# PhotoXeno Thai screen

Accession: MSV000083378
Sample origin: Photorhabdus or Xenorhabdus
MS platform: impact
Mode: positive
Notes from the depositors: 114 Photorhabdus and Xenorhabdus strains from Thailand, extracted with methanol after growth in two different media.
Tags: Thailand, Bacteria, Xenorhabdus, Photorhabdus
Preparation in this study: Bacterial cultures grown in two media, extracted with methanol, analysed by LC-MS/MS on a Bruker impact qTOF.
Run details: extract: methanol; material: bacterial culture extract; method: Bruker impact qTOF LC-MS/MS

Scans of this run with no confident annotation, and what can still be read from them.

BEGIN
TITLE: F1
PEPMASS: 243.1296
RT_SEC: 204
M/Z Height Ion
228.1045 10
225.1219 7 C11H17N2O3+
217.1355 6
198.1312 15
197.1277 100 C10H17N2O2+
169.1338 14 C9H17N2O+
166.9940 6
152.1055 17 C9H14NO+
141.0652 8 C6H9N2O2+
130.0672 7
130.0484 14 C5H8NO3+
129.0646 93 C5H9N2O2+
124.1101 9 C8H14N+
121.0827 15
120.0801 85
113.0693 8 C5H9N2O+
112.0402 6 C5H6NO2+
110.0693 19
105.0681 10 C8H9+
103.0528 18 C8H7+
102.0536 23 C4H8NO2+
101.0699 11 C4H9N2O+
END
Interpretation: Likely formula C11H18N2O4 ([M+H]+, ion C11H19N2O4+). A better scan would help confirm this. Confidence 0.79.

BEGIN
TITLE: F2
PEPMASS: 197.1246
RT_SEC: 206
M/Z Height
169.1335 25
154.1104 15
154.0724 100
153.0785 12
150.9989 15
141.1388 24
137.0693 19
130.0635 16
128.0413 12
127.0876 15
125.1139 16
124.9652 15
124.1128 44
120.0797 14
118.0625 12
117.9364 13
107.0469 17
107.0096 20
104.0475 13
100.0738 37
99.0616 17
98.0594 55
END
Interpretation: By mass alone: 141.1388 C8H17N2+, 124.1128 C8H14N+.

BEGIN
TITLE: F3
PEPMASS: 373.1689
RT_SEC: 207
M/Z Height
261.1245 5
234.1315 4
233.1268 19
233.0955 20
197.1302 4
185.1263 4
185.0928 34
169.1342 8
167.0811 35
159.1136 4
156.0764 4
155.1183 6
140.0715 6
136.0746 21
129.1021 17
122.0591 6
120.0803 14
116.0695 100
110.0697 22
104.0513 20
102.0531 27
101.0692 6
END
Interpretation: By mass alone: 169.1342 C9H17N2O+, 140.0715 C7H10NO2+, 116.0695 C5H10NO2+, 102.0531 C4H8NO2+, 101.0692 C4H9N2O+.

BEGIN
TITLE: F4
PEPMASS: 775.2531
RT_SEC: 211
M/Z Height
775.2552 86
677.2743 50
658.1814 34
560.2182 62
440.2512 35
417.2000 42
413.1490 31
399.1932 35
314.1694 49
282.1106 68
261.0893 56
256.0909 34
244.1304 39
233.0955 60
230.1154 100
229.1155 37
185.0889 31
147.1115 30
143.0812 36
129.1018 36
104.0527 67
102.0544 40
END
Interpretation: Neutral losses: H3PO4 to 677.2743. By mass alone: 102.0544 C4H8NO2+.

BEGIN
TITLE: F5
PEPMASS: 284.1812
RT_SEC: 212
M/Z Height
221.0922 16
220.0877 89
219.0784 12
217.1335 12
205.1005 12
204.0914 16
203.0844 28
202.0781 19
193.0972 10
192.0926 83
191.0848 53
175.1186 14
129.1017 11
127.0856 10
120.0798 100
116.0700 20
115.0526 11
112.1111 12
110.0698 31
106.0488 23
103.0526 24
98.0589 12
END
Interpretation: By mass alone: 116.0700 C5H10NO2+, 112.1111 C7H14N+, 106.0488 C3H8NO3+.

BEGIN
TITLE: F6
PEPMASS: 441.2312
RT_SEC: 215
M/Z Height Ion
327.1679 56
326.1718 52
245.1121 21 C10H17N2O5+
244.1293 60
230.1138 26
229.1545 49 C11H21N2O3+
227.1028 85
213.1232 97 C10H17N2O3+
213.0869 33 C9H13N2O4+
212.1027 100 C9H14N3O3+
211.1433 21 C11H19N2O2+
197.1289 62 C10H17N2O2+
196.0603 27 C9H10NO4+
183.1491 30 C10H19N2O+
169.1334 97 C9H17N2O+
167.0809 22 C8H11N2O2+
147.0754 34 C5H11N2O3+
130.0490 20 C5H8NO3+
129.1017 30 C6H13N2O+
116.0696 79 C5H10NO2+
110.0702 21 C5H8N3+
102.0535 26 C4H8NO2+
END
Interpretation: Likely formula C20H32N4O7 ([M+H]+, ion C20H33N4O7+). A better scan would help confirm this. Confidence 0.92.

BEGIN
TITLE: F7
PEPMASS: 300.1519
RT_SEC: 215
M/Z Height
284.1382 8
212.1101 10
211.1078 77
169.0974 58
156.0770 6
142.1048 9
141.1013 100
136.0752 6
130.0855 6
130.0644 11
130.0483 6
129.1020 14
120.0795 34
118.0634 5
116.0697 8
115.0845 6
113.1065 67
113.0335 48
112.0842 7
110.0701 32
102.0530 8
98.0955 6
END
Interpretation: By mass alone: 116.0697 C5H10NO2+, 115.0845 C5H11N2O+, 113.1065 C6H13N2+, 102.0530 C4H8NO2+, 98.0955 C6H12N+. Candidate ion formulas, none certain: C13H22N3O5+ (90% of fragment height).

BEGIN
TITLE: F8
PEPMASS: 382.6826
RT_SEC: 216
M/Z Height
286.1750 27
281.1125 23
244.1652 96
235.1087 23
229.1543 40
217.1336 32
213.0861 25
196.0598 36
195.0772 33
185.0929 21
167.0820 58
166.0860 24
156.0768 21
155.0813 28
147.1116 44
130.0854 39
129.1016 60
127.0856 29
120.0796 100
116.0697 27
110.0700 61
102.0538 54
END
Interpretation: By mass alone: 116.0697 C5H10NO2+, 102.0538 C4H8NO2+.

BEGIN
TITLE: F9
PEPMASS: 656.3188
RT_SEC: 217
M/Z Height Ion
656.3251 31 C28H46N7O11+ precursor
653.3655 15
652.3657 26
634.3568 14
524.2714 12 C24H38N5O8+
411.1878 14
339.2034 18
332.1449 22
322.1758 10
321.1918 10
315.1736 22
314.1707 100
282.1455 10
244.1297 18
227.1027 20
226.1176 10 C10H16N3O3+
217.1181 29
211.1442 10 C11H19N2O2+
208.1075 12 C10H14N3O2+
199.1078 9 C9H15N2O3+
185.0917 35 C8H13N2O3+
157.0964 48 C7H13N2O2+
END
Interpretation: Likely formula C28H45N7O11 ([M+H]+, ion C28H46N7O11+). Confidence 0.84.
Chance of each structure for C28H45N7O11 [M+H]+: 19% CCC(C)C(NC(=O)C(CCC(=O)O)NC(=O)C1CCCN1C(=O)C1CCCN1C(=O)C(N)CO)C(=O)NC(CC(N)=O)C(=O)O; 81% not listed

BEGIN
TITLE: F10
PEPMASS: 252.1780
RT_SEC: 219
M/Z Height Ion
235.1546 2
194.1366 10
193.1334 100 C11H17N2O+
191.1170 3
177.1031 6 C10H13N2O+
175.1228 2
165.1391 2
152.0891 3
151.0856 28 C8H11N2O+
150.0774 15 C6H8N5+
149.1055 3
149.0699 8 C8H9N2O+
133.0759 1
129.1019 2
123.0902 5 C7H11N2+
123.0544 6 C6H7N2O+
122.0828 9
121.0755 12 C7H9N2+
120.0797 4
110.0706 3
106.0637 2
95.0598 3
END
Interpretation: Tentative composition C12H22N5O+. A better scan would help confirm this. Confidence 0.53.
Chance of each structure for C12H21N5O [M+H]+: 10% CC(C)C1C(=O)C(CCCNC(=N)N)=NC=C1N; 4% CCC(C)c1ncc(CCCNC(=N)N)[nH]c1=O (in silico); 3% Arglecin, CC(C)Cc1ncc(CCCNC(=N)N)[nH]c1=O; 83% not listed

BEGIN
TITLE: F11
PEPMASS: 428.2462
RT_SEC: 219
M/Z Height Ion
296.1973 12 C15H26N3O3+
244.1291 50 C10H18N3O4+
232.1288 8 C9H18N3O4+
229.1541 7 C11H21N2O3+
227.1036 6
198.1313 13
197.1284 100 C10H17N2O2+
183.1497 10 C10H19N2O+
183.1127 24 C9H15N2O2+
171.1495 7 C9H19N2O+
169.1333 54 C9H17N2O+
155.1174 49 C8H15N2O+
147.0752 22 C5H11N2O3+
141.1384 17 C8H17N2+
133.0597 26 C4H9N2O3+
130.0487 9 C5H8NO3+
129.1011 16 C6H13N2O+
120.0796 9
116.0698 15 C5H10NO2+
112.1108 17 C7H14N+
110.0704 9 C5H8N3+
98.0952 24 C6H12N+
END
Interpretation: Likely formula C19H33N5O6 ([M+H]+, ion C19H34N5O6+). A better scan would help confirm this. Confidence 0.84.

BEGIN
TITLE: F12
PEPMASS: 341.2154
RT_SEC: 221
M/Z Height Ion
275.1699 19 C11H23N4O4+
258.1439 25 C11H20N3O4+
244.1651 24 C11H22N3O3+
244.1291 18
226.1525 25 C11H20N3O2+
226.1181 37 C10H16N3O3+
201.1230 30 C9H17N2O3+
198.1253 23 C14H16N+
169.1337 63 C9H17N2O+
156.0755 46 C6H10N3O2+
155.1164 22 C8H15N2O+
147.1122 25 C6H15N2O2+
136.0750 21 C8H10NO+
130.0861 29 C6H12NO2+
129.1007 99 C6H13N2O+
120.0801 50
116.0695 77 C5H10NO2+
115.0854 52 C5H11N2O+
110.0698 100 C5H8N3+
103.0531 21 C8H7+
101.0696 21 C4H9N2O+
98.0945 28 C6H12N+
END
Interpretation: Tentative composition C16H29N4O4+. Confidence 0.56.
Chance of each structure for C16H28N4O4 [M+H]+: 20% Pro-Lys-Pro, NCCCCC(NC(=O)C1CCCN1)C(=O)N1CCCC1C(=O)O; 4% prolylprolyllysine, NCCCCC(NC(=O)C1CCCN1C(=O)C1CCCN1)C(=O)O; 76% not listed

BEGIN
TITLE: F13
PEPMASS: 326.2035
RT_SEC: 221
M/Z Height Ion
276.1709 9 C15H22N3O2+
265.1552 10 C14H21N2O3+
244.1633 7 C11H22N3O3+
229.1539 14 C11H21N2O3+
211.1434 20 C11H19N2O2+
208.1069 10 C10H14N3O2+
199.1065 7 C9H15N2O3+
185.1633 6 C10H21N2O+
184.1517 12
183.1492 90 C10H19N2O+
181.0974 15 C9H13N2O2+
180.1126 9 C9H14N3O+
156.0765 19 C6H10N3O2+
136.0754 8 C8H10NO+
130.0849 7 C6H12NO2+
130.0490 10 C5H8NO3+
129.1015 32 C6H13N2O+
120.0802 16
116.0694 100 C5H10NO2+
110.0703 55 C5H8N3+
102.0535 20 C4H8NO2+
101.0692 7 C4H9N2O+
END
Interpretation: Likely formula C16H27N3O4 ([M+H]+, ion C16H28N3O4+). Confidence 0.81.

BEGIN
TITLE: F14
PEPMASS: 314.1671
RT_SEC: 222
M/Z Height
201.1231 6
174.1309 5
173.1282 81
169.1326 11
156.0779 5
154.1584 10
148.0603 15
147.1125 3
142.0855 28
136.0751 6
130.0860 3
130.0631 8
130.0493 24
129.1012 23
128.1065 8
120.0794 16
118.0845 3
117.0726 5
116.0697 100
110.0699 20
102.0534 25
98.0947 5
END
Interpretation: By mass alone: 154.1584 C10H20N+, 116.0697 C5H10NO2+, 102.0534 C4H8NO2+. Candidate ion formulas, none certain: C14H24N3O5+ (94% of fragment height).

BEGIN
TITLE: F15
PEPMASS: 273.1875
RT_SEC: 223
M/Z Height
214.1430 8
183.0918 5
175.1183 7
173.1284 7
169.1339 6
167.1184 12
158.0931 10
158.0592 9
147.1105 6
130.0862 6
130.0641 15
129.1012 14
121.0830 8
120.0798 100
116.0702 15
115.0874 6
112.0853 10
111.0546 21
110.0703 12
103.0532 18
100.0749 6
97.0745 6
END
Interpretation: By mass alone: 147.1105 C6H15N2O2+.

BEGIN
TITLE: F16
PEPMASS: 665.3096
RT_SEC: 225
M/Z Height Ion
665.3118 41 C30H45N6O11+ precursor
464.2195 6
463.2186 18
436.2267 6
435.2228 36
417.2129 4
366.1658 25
351.1378 4
350.1341 20
305.1119 6
300.1554 23
277.1554 5
272.1606 8
261.1236 4
249.1597 4
229.1183 23
204.1374 5 C13H18NO+
204.1054 7
203.1027 100
159.0762 7 C6H11N2O3+
137.0777 6
136.0748 47 C8H10NO+
END
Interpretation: Likely formula C30H44N6O11 ([M+H]+, ion C30H45N6O11+). Confidence 0.77.

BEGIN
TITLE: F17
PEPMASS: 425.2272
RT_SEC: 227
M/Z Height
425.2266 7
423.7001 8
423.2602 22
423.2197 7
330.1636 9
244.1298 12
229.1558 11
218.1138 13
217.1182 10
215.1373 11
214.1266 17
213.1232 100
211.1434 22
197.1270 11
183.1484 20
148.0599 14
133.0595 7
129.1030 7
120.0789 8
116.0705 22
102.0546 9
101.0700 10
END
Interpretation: By mass alone: 116.0705 C5H10NO2+, 102.0546 C4H8NO2+, 101.0700 C4H9N2O+.

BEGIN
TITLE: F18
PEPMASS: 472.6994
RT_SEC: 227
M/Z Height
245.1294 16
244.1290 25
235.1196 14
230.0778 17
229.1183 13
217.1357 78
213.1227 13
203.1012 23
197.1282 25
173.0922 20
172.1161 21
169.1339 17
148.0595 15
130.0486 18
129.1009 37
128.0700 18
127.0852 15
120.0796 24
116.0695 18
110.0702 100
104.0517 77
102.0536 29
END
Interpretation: By mass alone: 116.0695 C5H10NO2+, 102.0536 C4H8NO2+.

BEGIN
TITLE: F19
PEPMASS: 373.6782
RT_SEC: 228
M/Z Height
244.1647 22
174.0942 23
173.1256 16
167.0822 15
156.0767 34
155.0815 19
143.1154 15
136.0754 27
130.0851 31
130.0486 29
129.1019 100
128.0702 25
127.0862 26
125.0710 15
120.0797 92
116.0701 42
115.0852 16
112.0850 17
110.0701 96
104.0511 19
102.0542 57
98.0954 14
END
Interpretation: By mass alone: 116.0701 C5H10NO2+, 115.0852 C5H11N2O+, 102.0542 C4H8NO2+, 98.0954 C6H12N+.

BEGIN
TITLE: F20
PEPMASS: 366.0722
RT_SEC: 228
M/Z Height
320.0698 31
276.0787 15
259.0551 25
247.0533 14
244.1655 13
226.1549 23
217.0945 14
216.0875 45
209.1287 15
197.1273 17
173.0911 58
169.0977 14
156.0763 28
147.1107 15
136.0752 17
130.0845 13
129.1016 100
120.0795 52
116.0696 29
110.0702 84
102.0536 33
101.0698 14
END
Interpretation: Neutral losses: CH2O2 to 320.0698. Candidate ion formulas, none certain: C15H16N3O6S+ (88% of fragment height). Top candidate: [M+H]+ of C15H15N3O6S. If C15H16N3O6S+: main product ions: 320.0698 C14H14N3O4S+, 276.0787 C13H14N3O2S+, 259.0551 C13H11N2O2S+, 247.0533 C12H11N2O2S+, 217.0945 C12H13N2O2+, 156.0763 C6H10N3O2+, 136.0752 C8H10NO+, 116.0696 C5H10NO2+, 110.0702 C5H8N3+, 102.0536 C4H8NO2+, 101.0698 C4H9N2O+.

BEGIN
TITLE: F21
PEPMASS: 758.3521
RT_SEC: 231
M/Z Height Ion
758.3541 100 C32H52N7O14+ precursor
671.3235 16 C29H47N6O12+
574.2714 22
546.2399 10
525.2725 11
524.2715 36
496.2756 11
455.2122 8
412.1892 10
411.1877 43
348.1771 10
340.1858 12
324.1550 13
314.1714 10
282.1439 14
264.1343 9
235.0925 11
227.1025 34
199.1074 10 C9H15N2O3+
185.0922 72 C8H13N2O3+
158.1004 8
157.0969 90 C7H13N2O2+
END
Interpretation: Tentative composition C32H52N7O14+. Confidence 0.68.

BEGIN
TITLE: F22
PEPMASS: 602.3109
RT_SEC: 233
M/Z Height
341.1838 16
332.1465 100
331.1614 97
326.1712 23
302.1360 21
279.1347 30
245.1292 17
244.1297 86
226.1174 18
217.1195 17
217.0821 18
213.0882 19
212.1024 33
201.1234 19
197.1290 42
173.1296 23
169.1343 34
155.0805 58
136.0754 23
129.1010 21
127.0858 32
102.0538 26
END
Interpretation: By mass alone: 169.1343 C9H17N2O+, 102.0538 C4H8NO2+.
